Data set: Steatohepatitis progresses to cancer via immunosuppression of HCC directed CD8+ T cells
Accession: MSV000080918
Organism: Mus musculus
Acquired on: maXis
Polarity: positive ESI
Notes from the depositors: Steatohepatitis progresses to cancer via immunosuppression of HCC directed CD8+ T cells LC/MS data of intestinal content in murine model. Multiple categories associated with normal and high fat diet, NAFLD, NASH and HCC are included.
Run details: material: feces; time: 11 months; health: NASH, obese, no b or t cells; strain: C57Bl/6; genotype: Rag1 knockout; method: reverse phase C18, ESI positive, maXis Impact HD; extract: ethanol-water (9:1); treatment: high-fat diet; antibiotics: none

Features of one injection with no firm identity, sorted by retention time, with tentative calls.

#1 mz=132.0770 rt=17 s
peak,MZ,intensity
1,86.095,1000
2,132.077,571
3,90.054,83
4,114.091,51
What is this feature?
The ion is C4H10N3O2+. A better scan would help confirm this.

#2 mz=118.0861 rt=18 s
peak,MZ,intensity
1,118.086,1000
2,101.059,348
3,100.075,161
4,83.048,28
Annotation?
The ion is C5H12NO2+. A better scan would help confirm this.

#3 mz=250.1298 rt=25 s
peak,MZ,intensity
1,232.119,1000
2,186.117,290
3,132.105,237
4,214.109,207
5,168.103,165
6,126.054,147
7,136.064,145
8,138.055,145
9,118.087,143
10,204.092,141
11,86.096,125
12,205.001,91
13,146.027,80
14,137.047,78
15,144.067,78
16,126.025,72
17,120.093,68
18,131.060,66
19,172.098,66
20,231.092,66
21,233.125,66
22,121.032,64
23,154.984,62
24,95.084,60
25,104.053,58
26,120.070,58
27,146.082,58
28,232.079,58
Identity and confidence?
Best ion formula, uncertain: C10H20NO6+. A better scan would help confirm this. Confidence 0.76.
Annotated peaks: m/z 118.087 C5H12NO2+; m/z 138.055 C7H8NO2+; m/z 144.067 C6H10NO3+; m/z 146.082 C6H12NO3+; m/z 168.103 C9H14NO2+; m/z 172.098 C8H14NO3+; m/z 214.109 C10H16NO4+; m/z 232.119 C10H18NO5+

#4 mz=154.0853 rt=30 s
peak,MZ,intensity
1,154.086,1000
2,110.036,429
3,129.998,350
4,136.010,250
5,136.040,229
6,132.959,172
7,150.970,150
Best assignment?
Best ion formula, uncertain: C6H13NNaO2+. A better scan would help confirm this.

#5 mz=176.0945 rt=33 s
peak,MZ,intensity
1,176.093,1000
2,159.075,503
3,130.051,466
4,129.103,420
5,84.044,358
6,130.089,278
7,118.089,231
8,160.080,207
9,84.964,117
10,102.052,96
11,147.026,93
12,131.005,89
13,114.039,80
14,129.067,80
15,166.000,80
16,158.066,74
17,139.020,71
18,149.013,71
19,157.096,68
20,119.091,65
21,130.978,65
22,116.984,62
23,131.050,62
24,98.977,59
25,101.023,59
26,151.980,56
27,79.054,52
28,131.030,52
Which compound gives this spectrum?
Losses from the precursor: CH2O2 to 130.089. Small ions: 130.051 C5H8NO3+.

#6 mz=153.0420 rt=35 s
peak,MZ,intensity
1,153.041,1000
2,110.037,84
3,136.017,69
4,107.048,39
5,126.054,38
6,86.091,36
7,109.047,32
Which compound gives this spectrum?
The ion is C5H5N4O2+. A better scan would help confirm this.

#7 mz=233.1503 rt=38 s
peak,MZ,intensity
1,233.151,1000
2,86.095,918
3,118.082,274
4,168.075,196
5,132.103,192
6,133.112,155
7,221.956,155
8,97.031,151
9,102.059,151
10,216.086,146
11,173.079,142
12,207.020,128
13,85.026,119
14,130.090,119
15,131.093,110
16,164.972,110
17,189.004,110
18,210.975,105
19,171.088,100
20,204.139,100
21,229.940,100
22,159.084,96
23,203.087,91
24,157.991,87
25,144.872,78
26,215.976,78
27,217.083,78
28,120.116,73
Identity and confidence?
The ion is C10H21N2O4+. A better scan would help confirm this.

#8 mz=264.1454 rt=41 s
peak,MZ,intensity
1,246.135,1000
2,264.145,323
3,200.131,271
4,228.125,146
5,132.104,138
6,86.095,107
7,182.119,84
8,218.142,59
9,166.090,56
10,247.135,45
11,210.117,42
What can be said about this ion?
The ion is C11H22NO6+. A better scan would help confirm this. Confidence 0.96.
Annotated peaks: m/z 182.119 C10H16NO2+; m/z 228.125 C11H18NO4+; m/z 246.135 C11H20NO5+; m/z 264.145 precursor

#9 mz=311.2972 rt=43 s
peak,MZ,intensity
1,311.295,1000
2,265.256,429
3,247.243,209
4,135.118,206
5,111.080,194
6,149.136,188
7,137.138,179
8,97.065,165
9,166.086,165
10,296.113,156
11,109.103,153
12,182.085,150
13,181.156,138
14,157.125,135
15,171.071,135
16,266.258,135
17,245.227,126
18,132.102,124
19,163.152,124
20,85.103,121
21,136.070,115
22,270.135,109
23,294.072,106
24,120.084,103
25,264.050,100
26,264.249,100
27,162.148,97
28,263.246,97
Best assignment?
The ion is C20H39O2+. A better scan would help confirm this. Some main peaks are unassigned, so the spectrum may be mixed.

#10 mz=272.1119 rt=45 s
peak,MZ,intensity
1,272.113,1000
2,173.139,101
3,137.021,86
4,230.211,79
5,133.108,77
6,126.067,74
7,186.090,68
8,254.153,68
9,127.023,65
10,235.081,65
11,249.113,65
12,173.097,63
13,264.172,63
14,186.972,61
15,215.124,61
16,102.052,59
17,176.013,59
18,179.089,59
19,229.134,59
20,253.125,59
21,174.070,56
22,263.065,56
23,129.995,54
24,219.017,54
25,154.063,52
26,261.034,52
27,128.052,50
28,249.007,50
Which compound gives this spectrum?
Best ion formula, uncertain: C10H19NNaO6+. This ion alone may not settle the call.

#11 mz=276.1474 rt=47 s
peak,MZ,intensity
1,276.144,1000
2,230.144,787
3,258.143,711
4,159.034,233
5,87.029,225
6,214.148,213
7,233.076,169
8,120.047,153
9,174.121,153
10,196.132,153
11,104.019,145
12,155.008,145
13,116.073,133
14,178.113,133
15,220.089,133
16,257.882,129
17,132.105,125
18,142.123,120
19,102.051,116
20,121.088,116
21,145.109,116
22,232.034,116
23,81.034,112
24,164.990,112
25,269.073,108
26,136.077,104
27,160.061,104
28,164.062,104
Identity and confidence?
Small ions: 121.088 C5H13O3+.

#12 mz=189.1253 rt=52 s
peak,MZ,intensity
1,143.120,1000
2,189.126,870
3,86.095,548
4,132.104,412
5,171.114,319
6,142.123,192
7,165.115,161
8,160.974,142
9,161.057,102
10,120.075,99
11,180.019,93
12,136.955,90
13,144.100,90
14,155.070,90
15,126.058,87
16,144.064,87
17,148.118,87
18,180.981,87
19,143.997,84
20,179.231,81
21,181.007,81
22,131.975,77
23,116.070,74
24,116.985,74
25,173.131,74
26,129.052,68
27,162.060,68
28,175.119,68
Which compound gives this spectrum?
The ion is C8H17N2O3+. A better scan would help confirm this.

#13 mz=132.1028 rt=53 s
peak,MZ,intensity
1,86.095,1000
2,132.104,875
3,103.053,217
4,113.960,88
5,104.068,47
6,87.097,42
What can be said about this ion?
The ion is C6H14NO2+. A better scan would help confirm this.

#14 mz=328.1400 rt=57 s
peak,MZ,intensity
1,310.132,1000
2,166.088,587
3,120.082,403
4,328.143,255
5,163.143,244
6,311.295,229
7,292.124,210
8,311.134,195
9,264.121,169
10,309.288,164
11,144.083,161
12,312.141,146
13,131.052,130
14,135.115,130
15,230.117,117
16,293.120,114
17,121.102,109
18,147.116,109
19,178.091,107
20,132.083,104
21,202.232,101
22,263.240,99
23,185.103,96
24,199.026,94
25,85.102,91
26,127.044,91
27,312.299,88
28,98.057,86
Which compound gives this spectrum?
Best ion formula, uncertain: C15H22NO7+. Confidence 0.79.
Annotated peaks: m/z 85.102 C6H13+; m/z 120.082 C8H10N+; m/z 121.102 C9H13+; m/z 166.088 C9H12NO2+; m/z 310.132 C15H20NO6+; m/z 328.143 precursor

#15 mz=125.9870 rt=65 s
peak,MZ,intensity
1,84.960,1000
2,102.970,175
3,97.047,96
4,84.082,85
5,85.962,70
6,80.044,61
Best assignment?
Likely inorganic or metal-containing ion. Confidence 0.80.

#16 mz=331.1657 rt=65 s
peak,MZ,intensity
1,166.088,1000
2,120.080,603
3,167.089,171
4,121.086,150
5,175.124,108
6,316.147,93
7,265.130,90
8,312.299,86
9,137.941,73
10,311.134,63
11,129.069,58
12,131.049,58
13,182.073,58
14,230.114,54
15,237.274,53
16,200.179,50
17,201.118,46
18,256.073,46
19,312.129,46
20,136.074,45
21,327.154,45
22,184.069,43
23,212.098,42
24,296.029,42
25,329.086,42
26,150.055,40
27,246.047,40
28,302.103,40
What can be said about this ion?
The ion is C18H23N2O4+. Some main peaks are unassigned, so the spectrum may be mixed.

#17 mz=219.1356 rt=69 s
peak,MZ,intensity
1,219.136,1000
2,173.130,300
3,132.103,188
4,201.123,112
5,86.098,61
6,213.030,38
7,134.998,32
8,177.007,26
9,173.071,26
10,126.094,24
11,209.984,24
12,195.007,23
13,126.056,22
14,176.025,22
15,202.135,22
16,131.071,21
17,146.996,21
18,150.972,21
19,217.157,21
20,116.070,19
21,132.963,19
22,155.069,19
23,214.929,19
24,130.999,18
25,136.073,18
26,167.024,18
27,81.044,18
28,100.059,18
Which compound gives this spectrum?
Best ion formula, uncertain: C9H19N2O4+. Class: Carboxylic acids and derivatives. Confidence 0.87.
Annotated peaks: m/z 86.098 C5H12N+; m/z 126.056 C6H8NO2+; m/z 131.071 C6H11O3+; m/z 132.103 C6H14NO2+; m/z 173.130 C8H17N2O2+; m/z 201.123 C9H17N2O3+; m/z 219.136 precursor
Possible structures for C9H18N2O4 [M+H]+ (probability): Serylleucine, CC(C)CC(NC(=O)C(N)CO)C(=O)O (0.22); CC(C)CC(NC(=O)C(O)CN)C(=O)O (0.05); none of these (0.73)

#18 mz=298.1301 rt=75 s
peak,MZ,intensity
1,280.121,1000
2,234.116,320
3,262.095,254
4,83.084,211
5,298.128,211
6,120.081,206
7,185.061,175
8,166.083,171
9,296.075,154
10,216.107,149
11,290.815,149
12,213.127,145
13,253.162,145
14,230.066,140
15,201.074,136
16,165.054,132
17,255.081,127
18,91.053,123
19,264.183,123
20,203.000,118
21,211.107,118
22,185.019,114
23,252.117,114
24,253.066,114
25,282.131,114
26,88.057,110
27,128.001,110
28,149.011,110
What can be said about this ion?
The ion is C14H20NO6+. A better scan would help confirm this.

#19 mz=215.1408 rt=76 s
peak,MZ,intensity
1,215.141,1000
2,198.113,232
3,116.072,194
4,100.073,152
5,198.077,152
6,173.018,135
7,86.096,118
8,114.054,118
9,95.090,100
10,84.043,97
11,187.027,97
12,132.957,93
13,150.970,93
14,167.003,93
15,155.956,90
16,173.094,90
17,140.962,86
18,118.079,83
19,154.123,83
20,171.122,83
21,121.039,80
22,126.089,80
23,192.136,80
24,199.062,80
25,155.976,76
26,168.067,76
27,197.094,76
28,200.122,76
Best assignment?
The ion is C10H19N2O3+. A better scan would help confirm this.
